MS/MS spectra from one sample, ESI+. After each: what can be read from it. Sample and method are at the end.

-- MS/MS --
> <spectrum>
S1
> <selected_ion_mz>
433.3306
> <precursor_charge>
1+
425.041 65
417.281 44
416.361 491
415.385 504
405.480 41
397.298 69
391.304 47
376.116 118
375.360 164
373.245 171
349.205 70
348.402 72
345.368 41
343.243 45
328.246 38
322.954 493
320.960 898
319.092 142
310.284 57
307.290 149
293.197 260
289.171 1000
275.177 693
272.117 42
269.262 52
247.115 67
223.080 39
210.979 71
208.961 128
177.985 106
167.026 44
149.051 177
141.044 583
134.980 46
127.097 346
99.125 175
Best ion formula, uncertain: C27H45O4+. This scan alone may not settle the call. Much of the strong signal is not assigned to this ion. tR 87.7 min.

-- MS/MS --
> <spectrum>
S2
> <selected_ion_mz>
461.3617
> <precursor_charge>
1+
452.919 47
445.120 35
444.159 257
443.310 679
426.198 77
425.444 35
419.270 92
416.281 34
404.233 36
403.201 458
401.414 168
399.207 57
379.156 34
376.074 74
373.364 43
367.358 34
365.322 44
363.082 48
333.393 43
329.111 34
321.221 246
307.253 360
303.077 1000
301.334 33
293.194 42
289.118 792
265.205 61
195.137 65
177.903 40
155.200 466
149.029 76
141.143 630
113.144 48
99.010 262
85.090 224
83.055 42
Best ion formula, uncertain: C29H49O4+. This scan alone may not settle the call. Much of the strong signal is not assigned to this ion. tR 87.5 min.

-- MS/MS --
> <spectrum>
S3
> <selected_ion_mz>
837.6824
837.682 168 "precursor"
778.607 930 "C44H86NNaO6P+ (loss of C3H9N)"
654.615 1000 "C42H81NNaO2+"
632.633 26
184.073 43
146.982 79 "C2H5NaO4P+"
Likely the lipid SM 42:1;O2 (C47H95N2O6P, [M+Na]+). tR 87.9 min.

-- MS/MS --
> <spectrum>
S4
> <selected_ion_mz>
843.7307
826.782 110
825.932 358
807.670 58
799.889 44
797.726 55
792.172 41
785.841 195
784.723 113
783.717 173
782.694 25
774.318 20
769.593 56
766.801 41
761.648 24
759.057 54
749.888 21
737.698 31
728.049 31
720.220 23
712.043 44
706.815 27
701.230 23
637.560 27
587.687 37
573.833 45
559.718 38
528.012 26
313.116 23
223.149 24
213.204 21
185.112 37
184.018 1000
Best ion formula, uncertain: C49H100N2O6P+. tR 87.7 min.

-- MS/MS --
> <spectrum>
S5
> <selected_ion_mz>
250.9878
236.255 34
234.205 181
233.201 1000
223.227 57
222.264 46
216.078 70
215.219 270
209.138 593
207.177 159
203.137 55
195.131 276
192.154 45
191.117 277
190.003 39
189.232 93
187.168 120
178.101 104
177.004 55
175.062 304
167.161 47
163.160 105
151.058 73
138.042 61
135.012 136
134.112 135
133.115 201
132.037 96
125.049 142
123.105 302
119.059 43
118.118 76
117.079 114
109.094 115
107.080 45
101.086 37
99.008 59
Likely inorganic or metal-containing ion. This scan alone may not settle the call. tR 87.4 min.

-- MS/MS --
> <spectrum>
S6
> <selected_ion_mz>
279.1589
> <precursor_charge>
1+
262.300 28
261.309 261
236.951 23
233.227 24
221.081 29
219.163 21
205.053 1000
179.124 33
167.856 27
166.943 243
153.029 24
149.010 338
The ion is C16H23O4+. This scan alone may not settle the call. Much of the strong signal is not assigned to this ion. tR 87.3 min.

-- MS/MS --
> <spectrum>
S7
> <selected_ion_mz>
263.2689
222.977 132
220.975 35
205.006 26
146.154 27
132.138 1000 "C7H18NO+"
Best ion formula, uncertain: C14H35N2O2+. tR 87.2 min.

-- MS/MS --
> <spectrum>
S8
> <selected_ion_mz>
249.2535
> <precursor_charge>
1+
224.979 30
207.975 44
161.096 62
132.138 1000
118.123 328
Fragments with one fitting formula: 132.138 C7H18NO+, 118.123 C6H16NO+. tR 87.8 min.

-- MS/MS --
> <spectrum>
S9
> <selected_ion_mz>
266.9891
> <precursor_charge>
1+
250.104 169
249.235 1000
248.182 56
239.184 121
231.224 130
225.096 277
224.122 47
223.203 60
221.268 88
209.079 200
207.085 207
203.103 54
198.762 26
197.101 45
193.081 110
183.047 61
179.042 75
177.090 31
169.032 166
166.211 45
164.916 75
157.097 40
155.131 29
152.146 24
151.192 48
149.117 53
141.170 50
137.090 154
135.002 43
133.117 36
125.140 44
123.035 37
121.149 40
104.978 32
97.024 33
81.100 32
Likely inorganic or metal-containing ion. This scan alone may not settle the call. tR 87.2 min.

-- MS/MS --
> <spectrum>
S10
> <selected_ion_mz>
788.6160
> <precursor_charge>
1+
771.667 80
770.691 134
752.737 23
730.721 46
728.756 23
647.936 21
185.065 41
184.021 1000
Best ion formula, uncertain: C44H87NO8P+. tR 87.1 min.

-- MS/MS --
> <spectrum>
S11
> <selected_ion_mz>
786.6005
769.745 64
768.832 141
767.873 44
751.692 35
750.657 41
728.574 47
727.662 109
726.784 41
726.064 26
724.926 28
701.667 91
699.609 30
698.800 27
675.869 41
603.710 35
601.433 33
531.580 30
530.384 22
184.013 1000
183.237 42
Best ion formula, uncertain: C44H85NO8P+. Class: Glycerophospholipids. tR 87.7 min.

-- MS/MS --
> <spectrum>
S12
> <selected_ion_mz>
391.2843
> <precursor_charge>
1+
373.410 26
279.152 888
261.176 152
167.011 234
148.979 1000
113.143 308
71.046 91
Best ion formula, uncertain: C24H39O4+. This scan alone may not settle the call. Much of the strong signal is not assigned to this ion. tR 87.6 min.

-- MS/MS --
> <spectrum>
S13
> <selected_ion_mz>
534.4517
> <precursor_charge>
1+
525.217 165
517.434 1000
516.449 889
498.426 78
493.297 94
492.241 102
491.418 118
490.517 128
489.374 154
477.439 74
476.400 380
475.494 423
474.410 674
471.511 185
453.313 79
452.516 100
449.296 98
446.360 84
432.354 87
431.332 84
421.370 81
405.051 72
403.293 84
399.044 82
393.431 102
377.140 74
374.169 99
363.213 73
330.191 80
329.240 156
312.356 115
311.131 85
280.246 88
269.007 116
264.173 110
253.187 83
Best ion formula, uncertain: C33H60NO4+. tR 87.3 min.

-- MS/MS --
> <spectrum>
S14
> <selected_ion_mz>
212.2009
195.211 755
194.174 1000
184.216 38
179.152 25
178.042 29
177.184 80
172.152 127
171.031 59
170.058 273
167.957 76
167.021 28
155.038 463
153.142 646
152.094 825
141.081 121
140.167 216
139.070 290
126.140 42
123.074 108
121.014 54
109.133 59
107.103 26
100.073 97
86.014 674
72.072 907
Best ion formula, uncertain: C13H26NO+. Much of the strong signal is not assigned to this ion. tR 87.4 min.

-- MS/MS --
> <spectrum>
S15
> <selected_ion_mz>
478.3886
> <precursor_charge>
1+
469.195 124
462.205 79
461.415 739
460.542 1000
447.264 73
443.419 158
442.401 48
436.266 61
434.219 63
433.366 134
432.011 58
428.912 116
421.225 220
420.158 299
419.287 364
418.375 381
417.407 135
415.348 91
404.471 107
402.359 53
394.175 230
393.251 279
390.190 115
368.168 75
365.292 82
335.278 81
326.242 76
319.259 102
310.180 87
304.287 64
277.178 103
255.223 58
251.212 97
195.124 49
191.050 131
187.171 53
Best ion formula, uncertain: C29H52NO4+. Much of the strong signal is not assigned to this ion. tR 87.0 min.

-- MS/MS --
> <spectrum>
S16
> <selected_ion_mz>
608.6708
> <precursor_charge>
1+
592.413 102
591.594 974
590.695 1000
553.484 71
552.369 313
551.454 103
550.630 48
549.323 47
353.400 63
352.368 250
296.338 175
Best ion formula, uncertain: C41H86NO+. This scan alone may not settle the call. tR 87.6 min.

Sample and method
Species: Homo sapiens
Acquired on: LTQ Orbitrap Velos
Sample metadata: material: primary lung fibroblasts; treatment: icMERS-CoV infection; time: 24 h; method: lipidomics LC-MS/MS, positive mode, HSS T3, LTQ Orbitrap Velos
Title: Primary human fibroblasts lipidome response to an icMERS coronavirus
